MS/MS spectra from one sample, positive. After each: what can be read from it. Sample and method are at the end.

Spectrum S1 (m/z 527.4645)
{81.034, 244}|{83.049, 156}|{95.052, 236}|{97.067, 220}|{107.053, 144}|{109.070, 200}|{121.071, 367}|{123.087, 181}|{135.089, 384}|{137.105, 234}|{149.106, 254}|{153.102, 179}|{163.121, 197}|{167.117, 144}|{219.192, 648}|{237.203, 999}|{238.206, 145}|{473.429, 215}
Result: Small ions: 167.117 C9H15N2O+, 153.102 C8H13N2O+, 83.049 C5H7O+, 81.034 C5H5O+. Elutes at 7.0 min.

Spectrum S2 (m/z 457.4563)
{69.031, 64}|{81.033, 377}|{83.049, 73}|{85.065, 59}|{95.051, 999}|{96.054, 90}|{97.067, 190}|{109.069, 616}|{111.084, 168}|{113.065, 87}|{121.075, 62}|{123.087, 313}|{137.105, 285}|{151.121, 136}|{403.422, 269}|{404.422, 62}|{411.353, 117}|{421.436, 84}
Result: Small ions: 85.065 C5H9O+, 83.049 C5H7O+, 81.033 C5H5O+. Elutes at 7.2 min.

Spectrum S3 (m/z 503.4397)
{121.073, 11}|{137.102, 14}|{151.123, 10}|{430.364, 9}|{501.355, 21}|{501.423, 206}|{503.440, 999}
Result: Tentative formulas, best first: C32H59N2S+ (score 0.09, explains 59%). Elutes at 7.2 min.

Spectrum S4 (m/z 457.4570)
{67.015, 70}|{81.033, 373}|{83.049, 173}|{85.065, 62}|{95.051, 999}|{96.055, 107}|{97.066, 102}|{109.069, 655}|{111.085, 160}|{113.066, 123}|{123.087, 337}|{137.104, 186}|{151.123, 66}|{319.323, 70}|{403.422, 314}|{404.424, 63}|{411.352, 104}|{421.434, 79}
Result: Small ions: 151.123 C9H15N2+, 85.065 C5H9O+, 83.049 C5H7O+, 81.033 C5H5O+. Elutes at 7.3 min.

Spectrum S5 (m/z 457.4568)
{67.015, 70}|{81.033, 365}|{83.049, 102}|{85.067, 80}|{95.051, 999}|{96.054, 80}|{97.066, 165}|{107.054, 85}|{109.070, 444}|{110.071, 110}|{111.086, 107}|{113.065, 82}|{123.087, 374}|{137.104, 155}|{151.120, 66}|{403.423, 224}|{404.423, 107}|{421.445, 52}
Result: Precursor loses 3 H2O to 403.423. Small ions: 83.049 C5H7O+, 81.033 C5H5O+. Elutes at 7.4 min.

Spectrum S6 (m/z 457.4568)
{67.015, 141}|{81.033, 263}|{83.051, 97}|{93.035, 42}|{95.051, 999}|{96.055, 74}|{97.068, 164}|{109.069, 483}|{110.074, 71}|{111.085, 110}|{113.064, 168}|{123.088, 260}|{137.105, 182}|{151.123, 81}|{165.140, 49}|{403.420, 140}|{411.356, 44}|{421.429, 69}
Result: Small ions: 151.123 C9H15N2+, 81.033 C5H5O+. Elutes at 7.3 min.

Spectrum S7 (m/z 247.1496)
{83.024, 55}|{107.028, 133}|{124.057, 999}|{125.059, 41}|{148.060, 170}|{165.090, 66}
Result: No confident match or formula. Elutes at 7.1 min.

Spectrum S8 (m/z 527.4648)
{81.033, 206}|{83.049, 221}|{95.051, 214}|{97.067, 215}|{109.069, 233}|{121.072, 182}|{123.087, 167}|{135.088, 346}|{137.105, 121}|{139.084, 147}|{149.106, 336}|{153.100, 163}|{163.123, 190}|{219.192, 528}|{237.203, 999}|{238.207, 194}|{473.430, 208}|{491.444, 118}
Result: Small ions: 163.123 C10H15N2+, 83.049 C5H7O+, 81.033 C5H5O+. Elutes at 7.0 min.

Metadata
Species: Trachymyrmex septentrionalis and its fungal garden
Instrument: impact HD
Run details: latitude and longitude as deposited: 39.78 N, 74.63 W; material: fungus garden; extract: dichloromethane:methanol 2:1
Study: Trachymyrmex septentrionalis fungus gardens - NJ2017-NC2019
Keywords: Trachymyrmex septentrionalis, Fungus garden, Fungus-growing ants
